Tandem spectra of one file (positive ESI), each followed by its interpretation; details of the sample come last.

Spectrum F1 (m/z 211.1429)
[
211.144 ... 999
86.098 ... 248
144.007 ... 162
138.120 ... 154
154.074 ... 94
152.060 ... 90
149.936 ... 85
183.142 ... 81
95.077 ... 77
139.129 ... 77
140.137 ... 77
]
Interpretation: Ion formula C11H19N2O2+; adduct and structure open. A better scan would help confirm this. RT 358 s.

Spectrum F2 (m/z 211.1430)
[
211.142 ... 999 (C11H19N2O2+ (precursor))
154.072 ... 281 (C7H10N2O2+•)
86.096 ... 148 (C5H12N+ (loss of C6H7NO2))
168.105 ... 105
138.141 ... 99
155.074 ... 80
84.957 ... 77
98.062 ... 77
111.108 ... 74
139.130 ... 74
193.191 ... 68
126.104 ... 62
186.900 ... 59
164.106 ... 53 (C10H14NO+ (loss of CH5NO))
]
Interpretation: Tentatively Cyclo(proline-leucine), CC(C)CC1NC(=O)C2CCCN2C1=O or a related isomer (C11H18N2O2, [M+H]+). A better scan would help confirm this. Confidence 0.59. RT 361 s.
Ranked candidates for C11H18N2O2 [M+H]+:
- Cyclo(proline-leucine), CC(C)CC1NC(=O)C2CCCN2C1=O (39%)
- CCCCC1NC(=O)C2CCCN2C1=O (12%)
- not listed (49%)

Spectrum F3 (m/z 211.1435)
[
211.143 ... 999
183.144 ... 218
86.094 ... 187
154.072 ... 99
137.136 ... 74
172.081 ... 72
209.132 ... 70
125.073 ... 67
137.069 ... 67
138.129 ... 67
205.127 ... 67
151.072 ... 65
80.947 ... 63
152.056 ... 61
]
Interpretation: Ion formula C11H19N2O2+; adduct and structure open. RT 363 s.

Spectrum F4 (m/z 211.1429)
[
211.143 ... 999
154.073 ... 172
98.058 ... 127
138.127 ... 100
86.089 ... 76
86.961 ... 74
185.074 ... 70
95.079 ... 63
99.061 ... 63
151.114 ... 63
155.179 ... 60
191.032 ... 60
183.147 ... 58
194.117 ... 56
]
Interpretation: Tentatively Cyclo(proline-leucine), CC(C)CC1NC(=O)C2CCCN2C1=O or a related isomer (C11H18N2O2, [M+H]+). RT 363 s.

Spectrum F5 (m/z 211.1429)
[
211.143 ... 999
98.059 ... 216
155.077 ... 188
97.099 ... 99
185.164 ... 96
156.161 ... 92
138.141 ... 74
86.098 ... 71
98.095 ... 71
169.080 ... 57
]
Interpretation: Ion formula C11H19N2O2+; adduct and structure open. A better scan would help confirm this. RT 373 s.

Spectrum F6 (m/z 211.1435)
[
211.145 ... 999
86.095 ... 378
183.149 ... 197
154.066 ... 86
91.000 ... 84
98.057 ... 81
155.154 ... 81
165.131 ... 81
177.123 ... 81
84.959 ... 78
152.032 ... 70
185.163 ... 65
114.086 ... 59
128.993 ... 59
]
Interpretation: Likely formula C11H18N2O2 ([M+H]+, ion C11H19N2O2+). RT 373 s.

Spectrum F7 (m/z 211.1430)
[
211.145 ... 999 (C11H19N2O2+ (precursor))
86.097 ... 131 (C5H12N+ (loss of C6H7NO2))
122.061 ... 88
183.150 ... 75 (C10H19N2O+ (loss of CO))
166.122 ... 64 (C10H16NO+ (loss of CH3NO))
140.953 ... 62
165.104 ... 62
155.081 ... 57 (C7H11N2O2+ (loss of C4H8))
155.144 ... 51
98.060 ... 44 (C5H8NO+ (loss of C6H11NO))
168.089 ... 44 (C8H12N2O2+•)
114.091 ... 41 (C6H12NO+ (loss of C5H7NO))
153.068 ... 41
193.070 ... 41
]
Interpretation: Ion formula probably C11H19N2O2+. Class: Carboxylic acids and derivatives. Confidence 0.85. RT 377 s.
Ranked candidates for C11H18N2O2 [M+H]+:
- CCCCC1NC(=O)C2CCCN2C1=O (12%)
- Cyclo(proline-leucine), CC(C)CC1NC(=O)C2CCCN2C1=O (10%)
- not listed (78%)

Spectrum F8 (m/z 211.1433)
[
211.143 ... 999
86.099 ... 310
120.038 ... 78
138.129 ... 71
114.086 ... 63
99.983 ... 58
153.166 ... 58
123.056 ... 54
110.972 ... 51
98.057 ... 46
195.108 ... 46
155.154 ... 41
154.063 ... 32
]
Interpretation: Likely formula C11H18N2O2 ([M+H]+, ion C11H19N2O2+). RT 378 s.

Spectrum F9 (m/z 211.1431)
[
211.144 ... 999 (C11H19N2O2+ (precursor))
98.061 ... 196 (C5H8NO+ (loss of C6H11NO))
86.095 ... 144 (C5H12N+ (loss of C6H7NO2))
110.064 ... 96
183.145 ... 89
]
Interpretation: Likely formula C11H18N2O2 ([M+H]+, ion C11H19N2O2+). Class: Carboxylic acids and derivatives. Confidence 0.83. RT 381 s.

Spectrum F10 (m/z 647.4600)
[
647.460 ... 999 (C42H64O3P+ (precursor))
347.175 ... 266 (C20H28O3P+)
291.116 ... 184
147.116 ... 177 (C11H15+)
235.053 ... 136
441.292 ... 82
442.295 ... 35
348.181 ... 33
148.118 ... 23
403.243 ... 22
189.163 ... 21 (C14H21+)
161.132 ... 19 (C12H17+)
292.119 ... 18
236.056 ... 18
]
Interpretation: Tentatively Irgafos 168, CC(C)(C)c1ccc(OP(Oc2ccc(C(C)(C)C)cc2C(C)(C)C)Oc2ccc(C(C)(C)C)cc2C(C)(C)C)c(C(C)(C)C)c1 (C42H63O3P, [M+H]+). Confidence 0.68. RT 564 s.
Ranked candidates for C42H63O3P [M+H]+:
- Irgafos 168, CC(C)(C)c1ccc(OP(Oc2ccc(C(C)(C)C)cc2C(C)(C)C)Oc2ccc(C(C)(C)C)cc2C(C)(C)C)c(C(C)(C)C)c1 (68%)
- tris[2-tert-butyl-4-(2-methylpropyl)phenyl] phosphite, CC(C)Cc1ccc(OP(Oc2ccc(CC(C)C)cc2C(C)(C)C)Oc2ccc(CC(C)C)cc2C(C)(C)C)c(C(C)(C)C)c1 (3%)
- not listed (29%)

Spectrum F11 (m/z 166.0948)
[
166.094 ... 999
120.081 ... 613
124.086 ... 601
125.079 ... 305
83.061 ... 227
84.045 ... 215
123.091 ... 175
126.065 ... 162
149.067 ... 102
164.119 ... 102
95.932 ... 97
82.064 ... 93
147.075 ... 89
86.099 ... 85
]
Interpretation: Mass differences fit NH3 to 149.067. By mass alone: 84.045 C4H6NO+, 83.061 C4H7N2+. RT 568 s.

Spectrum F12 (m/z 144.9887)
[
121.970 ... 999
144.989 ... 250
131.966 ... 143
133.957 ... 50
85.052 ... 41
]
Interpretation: Reads as inorganic or metal-containing ion. Confidence 0.80. RT 590 s.

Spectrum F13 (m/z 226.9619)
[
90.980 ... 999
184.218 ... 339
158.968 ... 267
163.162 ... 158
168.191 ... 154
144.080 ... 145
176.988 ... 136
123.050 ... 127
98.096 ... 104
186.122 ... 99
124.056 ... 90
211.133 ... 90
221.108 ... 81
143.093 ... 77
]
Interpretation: Unassigned. RT 595 s.

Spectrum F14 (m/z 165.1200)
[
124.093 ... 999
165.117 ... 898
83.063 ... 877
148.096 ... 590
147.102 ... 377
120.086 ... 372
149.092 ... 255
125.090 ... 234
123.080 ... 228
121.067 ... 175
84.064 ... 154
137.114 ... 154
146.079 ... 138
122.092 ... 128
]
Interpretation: The ion at 83.063 would be the monomer if this is a proton-bound dimer. RT 596 s.

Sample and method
MS platform: maXis
Run type: blank
Method: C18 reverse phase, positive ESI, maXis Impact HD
Data set: HMP cultures full set
